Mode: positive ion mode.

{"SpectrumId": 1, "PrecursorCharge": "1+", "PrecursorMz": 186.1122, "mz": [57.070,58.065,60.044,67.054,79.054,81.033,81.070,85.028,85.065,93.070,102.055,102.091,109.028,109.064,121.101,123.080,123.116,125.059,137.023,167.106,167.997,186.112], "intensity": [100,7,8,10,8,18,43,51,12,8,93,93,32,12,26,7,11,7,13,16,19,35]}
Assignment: Ion C9H16NO3+, likely [M+H]+ of C9H15NO3; structure open. Confidence 0.78. Retention 1.0 min.
Fragment ions: 186.112 C9H16NO3+ precursor; 125.059 C7H9O2+ loss of C2H7NO; 123.080 C8H11O+ loss of CH5NO2; 109.064 C7H9O+ loss of C2H7NO2; 109.028 C6H5O2+ loss of C3H11NO; 102.091 C5H12NO+ loss of C4H4O2; 102.055 C4H8NO2+ loss of C5H8O; 93.070 C7H9+ loss of C2H7NO3; 85.065 C5H9O+ loss of C4H7NO2; 85.028 C4H5O2+ loss of C5H11NO; 81.070 C6H9+ loss of C3H7NO3; 81.033 C5H5O+ loss of C4H11NO2; 79.054 C6H7+ loss of C3H9NO3; 67.054 C5H7+ loss of C4H9NO3; 60.044 C2H6NO+ loss of C7H10O2; 58.065 C3H8N+ loss of C6H8O3; 57.070 C4H9+ loss of C5H7NO3

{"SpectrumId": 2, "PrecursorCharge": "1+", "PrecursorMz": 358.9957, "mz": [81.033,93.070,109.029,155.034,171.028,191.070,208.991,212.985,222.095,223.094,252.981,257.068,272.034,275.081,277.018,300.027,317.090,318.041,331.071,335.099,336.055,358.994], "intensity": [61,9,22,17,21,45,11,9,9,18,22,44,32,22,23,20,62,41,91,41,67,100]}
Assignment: Tentative composition C12H14Cl2KN2O4+. Another ion of the same compound would help confirm this. Retention 1.1 min.

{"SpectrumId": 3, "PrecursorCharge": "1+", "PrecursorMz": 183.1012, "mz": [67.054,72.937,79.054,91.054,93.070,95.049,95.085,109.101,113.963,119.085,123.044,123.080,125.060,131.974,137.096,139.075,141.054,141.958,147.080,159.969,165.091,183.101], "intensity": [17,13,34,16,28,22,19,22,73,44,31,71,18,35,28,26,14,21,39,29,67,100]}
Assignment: Ion C10H15O3+, likely [M+H]+ of C10H14O3; structure open. Confidence 0.76. Retention 1.1 min.
Fragment ions: 183.101 C10H15O3+ precursor; 165.091 C10H13O2+ loss of H2O; 147.080 C10H11O+ loss of 2 H2O; 141.054 C7H9O3+ loss of C3H6; 139.075 C8H11O2+ loss of C2H4O; 137.096 C9H13O+ loss of CH2O2; 125.060 C7H9O2+ loss of C3H6O; 123.080 C8H11O+ loss of C2H4O2; 123.044 C7H7O2+ loss of C3H8O; 119.085 C9H11+ loss of CH2O2 + H2O; 109.101 C8H13+ loss of C2H2O3; 95.085 C7H11+ loss of C3H4O3; 95.049 C6H7O+ loss of C4H8O2; 93.070 C7H9+ loss of C3H6O3; 91.054 C7H7+ loss of C3H8O3; 79.054 C6H7+ loss of C4H8O3; 67.054 C5H7+ loss of C5H8O3

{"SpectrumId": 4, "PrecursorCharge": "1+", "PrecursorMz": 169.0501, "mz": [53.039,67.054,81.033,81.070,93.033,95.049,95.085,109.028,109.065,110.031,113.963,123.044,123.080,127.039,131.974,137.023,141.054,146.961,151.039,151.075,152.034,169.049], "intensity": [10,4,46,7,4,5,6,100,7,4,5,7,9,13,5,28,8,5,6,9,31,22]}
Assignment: Precursor loses CH4O to 137.023, C2H2O to 127.039, C2H4O2 to 109.028. Small ions: 141.054 C7H9O3+, 127.039 C6H7O3+, 123.044 C7H7O2+, 109.065 C7H9O+, 109.028 C6H5O2+, 81.070 C6H9+, 81.033 C5H5O+, 53.039 C4H5+. Retention 1.1 min.

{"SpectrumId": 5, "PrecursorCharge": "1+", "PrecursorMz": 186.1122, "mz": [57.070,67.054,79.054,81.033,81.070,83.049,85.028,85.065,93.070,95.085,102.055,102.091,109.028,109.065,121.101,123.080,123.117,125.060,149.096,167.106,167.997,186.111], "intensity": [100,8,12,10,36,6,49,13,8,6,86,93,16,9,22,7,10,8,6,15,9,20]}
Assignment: Ion C9H16NO3+, likely [M+H]+ of C9H15NO3; structure open. Confidence 0.78. Retention 1.2 min.
Fragment ions: 186.111 C9H16NO3+ precursor; 125.060 C7H9O2+ loss of C2H7NO; 123.080 C8H11O+ loss of CH5NO2; 109.065 C7H9O+ loss of C2H7NO2; 109.028 C6H5O2+ loss of C3H11NO; 102.091 C5H12NO+ loss of C4H4O2; 102.055 C4H8NO2+ loss of C5H8O; 95.085 C7H11+ loss of C2H5NO3; 93.070 C7H9+ loss of C2H7NO3; 85.065 C5H9O+ loss of C4H7NO2; 85.028 C4H5O2+ loss of C5H11NO; 83.049 C5H7O+ loss of C4H9NO2; 81.070 C6H9+ loss of C3H7NO3; 81.033 C5H5O+ loss of C4H11NO2; 79.054 C6H7+ loss of C3H9NO3; 67.054 C5H7+ loss of C4H9NO3; 57.070 C4H9+ loss of C5H7NO3

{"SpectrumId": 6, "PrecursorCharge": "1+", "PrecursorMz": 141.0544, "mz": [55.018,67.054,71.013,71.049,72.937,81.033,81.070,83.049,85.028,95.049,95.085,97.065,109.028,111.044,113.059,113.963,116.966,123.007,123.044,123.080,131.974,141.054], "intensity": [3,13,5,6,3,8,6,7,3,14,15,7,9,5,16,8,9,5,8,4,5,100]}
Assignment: Precursor loses CO to 113.059, CH4O to 109.028, CH2O2 to 95.049, C2H2O3 to 67.054. Small ions: 123.044 C7H7O2+, 113.059 C6H9O2+, 111.044 C6H7O2+, 109.028 C6H5O2+, 97.065 C6H9O+, 95.049 C6H7O+, 85.028 C4H5O2+, 83.049 C5H7O+, 81.070 C6H9+, 81.033 C5H5O+, 71.049 C4H7O+, 71.013 C3H3O2+, 67.054 C5H7+, 55.018 C3H3O+. Retention 1.3 min.

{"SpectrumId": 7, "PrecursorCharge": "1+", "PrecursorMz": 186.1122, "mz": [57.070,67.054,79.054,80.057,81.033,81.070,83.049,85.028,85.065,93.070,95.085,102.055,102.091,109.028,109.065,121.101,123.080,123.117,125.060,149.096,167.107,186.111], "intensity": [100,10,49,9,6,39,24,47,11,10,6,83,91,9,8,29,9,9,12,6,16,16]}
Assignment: Ion C9H16NO3+, likely [M+H]+ of C9H15NO3; structure open. Confidence 0.81. Retention 1.4 min.
Fragment ions: 186.111 C9H16NO3+ precursor; 125.060 C7H9O2+ loss of C2H7NO; 123.080 C8H11O+ loss of CH5NO2; 109.065 C7H9O+ loss of C2H7NO2; 109.028 C6H5O2+ loss of C3H11NO; 102.091 C5H12NO+ loss of C4H4O2; 102.055 C4H8NO2+ loss of C5H8O; 95.085 C7H11+ loss of C2H5NO3; 93.070 C7H9+ loss of C2H7NO3; 85.065 C5H9O+ loss of C4H7NO2; 85.028 C4H5O2+ loss of C5H11NO; 83.049 C5H7O+ loss of C4H9NO2; 81.070 C6H9+ loss of C3H7NO3; 81.033 C5H5O+ loss of C4H11NO2; 79.054 C6H7+ loss of C3H9NO3; 67.054 C5H7+ loss of C4H9NO3; 57.070 C4H9+ loss of C5H7NO3
Ranked candidates for C9H15NO3 [M+H]+: CC(=O)CC(=O)NC(=O)CC(C)C (in silico), p=0.07; 2-methyl-N-(3-oxobutanoyl)butanamide, CCC(C)C(=O)NC(=O)CC(C)=O, p=0.06; N-(3-oxobutanoyl)pentanamide, CCCCC(=O)NC(=O)CC(C)=O, p=0.04; something else, p=0.83

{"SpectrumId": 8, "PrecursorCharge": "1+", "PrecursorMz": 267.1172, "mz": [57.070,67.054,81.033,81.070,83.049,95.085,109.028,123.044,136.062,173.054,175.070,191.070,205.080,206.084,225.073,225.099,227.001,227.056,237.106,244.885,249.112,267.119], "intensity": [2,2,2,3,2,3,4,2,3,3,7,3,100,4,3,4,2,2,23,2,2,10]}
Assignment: Ion C8H16N6NaO3+, likely [M+Na]+ of C8H16N6O3; structure open. Confidence 0.76. Retention 1.0 min.
Fragment ions: 267.119 C8H16N6NaO3+ precursor; 237.106 C7H14N6NaO2+ loss of CH2O; 205.080 C6H10N6NaO+ loss of C2H6O2
Ranked candidates for C8H16N6O3 [M+Na]+: COCN(COC)c1nc(N)nc(NCO)n1, p=0.47; COCNc1nc(NCO)nc(NCOC)n1, p=0.10; COCNc1nc(N)nc(N(CO)COC)n1, p=0.05; something else, p=0.38

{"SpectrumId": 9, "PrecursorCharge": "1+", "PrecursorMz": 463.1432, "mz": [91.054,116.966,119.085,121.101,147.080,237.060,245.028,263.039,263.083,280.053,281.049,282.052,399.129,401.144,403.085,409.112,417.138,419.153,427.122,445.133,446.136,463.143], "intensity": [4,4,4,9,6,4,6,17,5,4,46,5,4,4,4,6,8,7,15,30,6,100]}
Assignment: Precursor loses H2O to 445.133, 2 H2O to 427.122, CO2 to 419.153, CH2O2 to 417.138. Small ions: 121.101 C9H13+, 119.085 C9H11+, 91.054 C7H7+. Retention 1.2 min.

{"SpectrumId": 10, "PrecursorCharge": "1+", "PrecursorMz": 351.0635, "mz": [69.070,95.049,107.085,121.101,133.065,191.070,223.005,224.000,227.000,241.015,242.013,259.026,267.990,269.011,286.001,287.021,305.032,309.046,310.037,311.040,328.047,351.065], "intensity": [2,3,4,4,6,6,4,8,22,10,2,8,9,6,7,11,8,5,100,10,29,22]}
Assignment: Probably not a sample metabolite as such: iron adduct ion, FeC14H19N2O5+. Confidence 0.74. Retention 1.1 min.

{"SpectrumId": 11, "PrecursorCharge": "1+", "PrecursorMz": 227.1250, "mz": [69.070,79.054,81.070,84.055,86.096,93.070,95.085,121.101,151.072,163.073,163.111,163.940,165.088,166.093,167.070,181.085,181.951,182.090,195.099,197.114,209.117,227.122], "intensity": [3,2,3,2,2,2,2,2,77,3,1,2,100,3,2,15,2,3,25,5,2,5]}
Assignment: Tentative composition C10H20NaO4+. This spectrum alone may not be enough to confirm it. Confidence 0.65. Retention 1.2 min.
Fragment ions: 227.122 C10H20NaO4+ precursor; 197.114 C9H18NaO3+ loss of CH2O; 195.099 C9H16NaO3+ loss of CH4O; 165.088 C8H14NaO2+ loss of C2H6O2; 151.072 C7H12NaO2+ loss of C3H8O2

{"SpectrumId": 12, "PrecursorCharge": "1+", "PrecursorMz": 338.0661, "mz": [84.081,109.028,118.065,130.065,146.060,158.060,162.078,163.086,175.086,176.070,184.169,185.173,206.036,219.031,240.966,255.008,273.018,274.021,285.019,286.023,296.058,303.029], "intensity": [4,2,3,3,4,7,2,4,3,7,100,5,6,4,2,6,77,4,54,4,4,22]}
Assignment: Ion C12H18Cl2N3O4+, likely [M+NH4]+ of C12H14Cl2N2O4; structure open. Class: Benzene and substituted derivatives. Confidence 0.84. Retention 1.2 min.
Fragment ions: 303.029 C12H13Cl2N2O3+ loss of H2O + NH3; 285.019 C12H11Cl2N2O2+ loss of 2 H2O + NH3; 273.018 C11H11Cl2N2O2+ loss of CH7NO2; 255.008 C11H9Cl2N2O+ loss of CH9NO3; 219.031 C11H8ClN2O+ loss of CH10ClNO3; 206.036 C11H9ClNO+ loss of CH9ClN2O3; 176.070 C10H10NO2+ loss of C2H8Cl2N2O2; 158.060 C10H8NO+ loss of C2H10Cl2N2O3; 84.081 C5H10N+
Ranked candidates for C12H14Cl2N2O4 [M+NH4]+: NC(=O)c1ccc(C(O)C(CO)NC(=O)C(Cl)Cl)cc1, p=0.18; O=CNc1ccc(C(O)C(CO)NC(=O)C(Cl)Cl)cc1 (in silico), p=0.12; something else, p=0.70

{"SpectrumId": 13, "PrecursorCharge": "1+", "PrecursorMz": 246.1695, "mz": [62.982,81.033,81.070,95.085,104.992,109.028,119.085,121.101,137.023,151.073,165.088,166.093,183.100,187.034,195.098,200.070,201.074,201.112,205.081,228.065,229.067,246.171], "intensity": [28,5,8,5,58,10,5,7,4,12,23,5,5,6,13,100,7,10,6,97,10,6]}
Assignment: Tentative composition C12H24NO4+. Some main peaks are unassigned, so the spectrum may be mixed. Retention 1.3 min.

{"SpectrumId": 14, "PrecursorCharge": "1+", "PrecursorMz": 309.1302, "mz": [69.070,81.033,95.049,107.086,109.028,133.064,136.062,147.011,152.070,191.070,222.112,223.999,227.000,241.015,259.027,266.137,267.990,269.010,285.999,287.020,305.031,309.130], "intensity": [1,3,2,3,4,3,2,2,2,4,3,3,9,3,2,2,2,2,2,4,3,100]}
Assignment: Likely metal adduct ion. Confidence 0.58. Retention 1.0 min.

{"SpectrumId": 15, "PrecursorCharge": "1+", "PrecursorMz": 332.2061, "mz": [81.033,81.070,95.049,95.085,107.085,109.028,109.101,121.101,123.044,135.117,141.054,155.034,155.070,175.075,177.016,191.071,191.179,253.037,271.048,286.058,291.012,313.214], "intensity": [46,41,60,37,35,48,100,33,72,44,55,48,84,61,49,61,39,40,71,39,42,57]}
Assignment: Ion C16H30NO6+, likely [M+NH4]+ of C16H26O6; structure open. A better scan would help confirm this. Confidence 0.89. Retention 1.0 min.
Fragment ions: 191.179 C14H23+ loss of C2H7NO6; 175.075 C11H11O2+ loss of C5H19NO4; 155.070 C8H11O3+ loss of C8H19NO3; 155.034 C7H7O4+ loss of C9H23NO2; 141.054 C7H9O3+ loss of C9H21NO3; 135.117 C10H15+ loss of C6H15NO6; 123.044 C7H7O2+; 121.101 C9H13+; 109.101 C8H13+; 109.028 C6H5O2+; 107.085 C8H11+; 95.085 C7H11+; 95.049 C6H7O+; 81.070 C6H9+; 81.033 C5H5O+

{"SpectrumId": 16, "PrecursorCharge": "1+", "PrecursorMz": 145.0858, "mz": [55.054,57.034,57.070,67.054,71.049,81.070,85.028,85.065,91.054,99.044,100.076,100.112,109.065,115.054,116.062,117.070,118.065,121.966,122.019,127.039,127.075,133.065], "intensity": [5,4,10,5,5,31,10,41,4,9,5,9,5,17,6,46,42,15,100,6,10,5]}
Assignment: Ion C7H13O3+, likely [M+H]+ of C7H12O3; structure open. Retention 1.0 min.

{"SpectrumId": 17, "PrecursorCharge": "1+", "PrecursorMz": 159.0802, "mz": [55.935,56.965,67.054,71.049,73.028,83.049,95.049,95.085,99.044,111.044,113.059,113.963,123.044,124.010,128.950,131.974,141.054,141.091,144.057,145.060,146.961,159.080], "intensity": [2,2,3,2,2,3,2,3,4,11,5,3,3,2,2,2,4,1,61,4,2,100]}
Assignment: Ion C11H11O+, likely [M+H]+ of C11H10O; structure open. Confidence 0.75. Retention 1.2 min.
Fragment ions: 159.080 C11H11O+ precursor; 144.057 C10H8O+•; 83.049 C5H7O+ loss of C6H4; 67.054 C5H7+ loss of C6H4O
Ranked candidates for C11H10O [M+H]+: 2-methoxynaphthalene, COc1ccc2ccccc2c1, p=0.08; 1-methoxynaphthalene, COc1cccc2ccccc12, p=0.07; something else, p=0.85

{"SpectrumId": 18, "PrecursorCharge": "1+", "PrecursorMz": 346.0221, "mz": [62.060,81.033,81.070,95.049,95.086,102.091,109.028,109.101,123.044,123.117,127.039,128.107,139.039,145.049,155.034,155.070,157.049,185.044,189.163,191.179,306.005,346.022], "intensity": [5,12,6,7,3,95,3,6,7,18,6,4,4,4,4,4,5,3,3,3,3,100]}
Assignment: Small ions: 157.049 C7H9O4+, 127.039 C6H7O3+, 123.117 C9H15+, 123.044 C7H7O2+, 109.101 C8H13+, 102.091 C5H12NO+, 95.049 C6H7O+, 81.070 C6H9+, 81.033 C5H5O+. Retention 1.0 min.

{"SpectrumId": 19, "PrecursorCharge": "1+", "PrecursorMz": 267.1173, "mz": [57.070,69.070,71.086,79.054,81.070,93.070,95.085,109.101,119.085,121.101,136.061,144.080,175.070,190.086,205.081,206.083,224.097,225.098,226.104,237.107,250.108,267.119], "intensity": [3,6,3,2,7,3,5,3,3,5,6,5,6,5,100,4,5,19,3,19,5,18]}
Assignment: Ion C8H16N6NaO3+, likely [M+Na]+ of C8H16N6O3; structure open. A better scan would help confirm this. Confidence 0.73. Retention 1.3 min.
Fragment ions: 267.119 C8H16N6NaO3+ precursor; 237.107 C7H14N6NaO2+ loss of CH2O; 205.081 C6H10N6NaO+ loss of C2H6O2; 136.061 C5H6N5+ loss of C3H10NNaO3
Ranked candidates for C8H16N6O3 [M+Na]+: COCN(COC)c1nc(N)nc(NCO)n1, p=0.34; COCNc1nc(NCO)nc(NCOC)n1, p=0.07; COCNc1nc(N)nc(N(CO)COC)n1, p=0.04; something else, p=0.55

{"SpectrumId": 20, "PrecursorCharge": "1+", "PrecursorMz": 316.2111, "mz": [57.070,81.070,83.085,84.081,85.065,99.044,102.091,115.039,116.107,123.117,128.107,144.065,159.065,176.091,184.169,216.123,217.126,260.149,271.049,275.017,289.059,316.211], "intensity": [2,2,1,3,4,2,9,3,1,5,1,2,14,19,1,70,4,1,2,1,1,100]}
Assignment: Tentatively COC(=O)CCC(=O)OCCN1C(C)(C)CC(O)CC1(C)C (C16H29NO5, [M+H]+). Confidence 0.66. Retention 0.9 min.
Fragment ions: 316.211 C16H30NO5+ precursor; 216.123 C10H18NO4+ loss of C6H12O; 176.091 C7H14NO4+ loss of C9H16O; 159.065 C7H11O4+ loss of C9H19NO; 123.117 C9H15+ loss of C7H15NO5; 115.039 C5H7O3+; 102.091 C5H12NO+; 85.065 C5H9O+
Ranked candidates for C16H29NO5 [M+H]+: COC(=O)CCC(=O)OCCN1C(C)(C)CC(O)CC1(C)C, p=0.66; C=C(CC(=O)OC)OOCCN1C(C)(C)CC(O)CC1(C)C, p=0.06; COC(=O)CCC(=O)OCCN1C(C)(C)CCC(O)C1(C)C, p=0.03; something else, p=0.25

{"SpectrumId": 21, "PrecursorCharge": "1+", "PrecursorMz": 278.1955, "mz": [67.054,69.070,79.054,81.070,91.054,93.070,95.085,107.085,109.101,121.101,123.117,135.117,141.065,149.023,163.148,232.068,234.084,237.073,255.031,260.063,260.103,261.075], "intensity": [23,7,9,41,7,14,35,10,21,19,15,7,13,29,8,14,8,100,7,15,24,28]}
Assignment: Tentative composition C13H28NO5+. Another ion of the same compound would help confirm this. Retention 1.3 min.

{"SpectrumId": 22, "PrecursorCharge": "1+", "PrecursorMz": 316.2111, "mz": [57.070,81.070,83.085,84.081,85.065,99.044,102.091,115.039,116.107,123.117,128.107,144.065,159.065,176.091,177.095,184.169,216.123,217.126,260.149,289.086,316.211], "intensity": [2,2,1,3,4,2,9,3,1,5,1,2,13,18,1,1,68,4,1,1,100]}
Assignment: Tentatively COC(=O)CCC(=O)OCCN1C(C)(C)CC(O)CC1(C)C (C16H29NO5, [M+H]+). Confidence 0.66. Retention 1.3 min.
Fragment ions: 316.211 C16H30NO5+ precursor; 216.123 C10H18NO4+ loss of C6H12O; 176.091 C7H14NO4+ loss of C9H16O; 159.065 C7H11O4+ loss of C9H19NO; 123.117 C9H15+ loss of C7H15NO5; 115.039 C5H7O3+; 102.091 C5H12NO+; 85.065 C5H9O+
Ranked candidates for C16H29NO5 [M+H]+: COC(=O)CCC(=O)OCCN1C(C)(C)CC(O)CC1(C)C, p=0.66; C=C(CC(=O)OC)OOCCN1C(C)(C)CC(O)CC1(C)C, p=0.06; COC(=O)CCC(=O)OCCN1C(C)(C)CCC(O)C1(C)C, p=0.03; something else, p=0.25

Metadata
Organism or sample type: Alternaria
Mass spectrometer: Q Exactive
Material: fungal culture extract
Extract: ethyl acetate
Time: 3 weeks
Method: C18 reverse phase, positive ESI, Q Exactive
Dataset: Chemical and Genetic Fungal Diversity
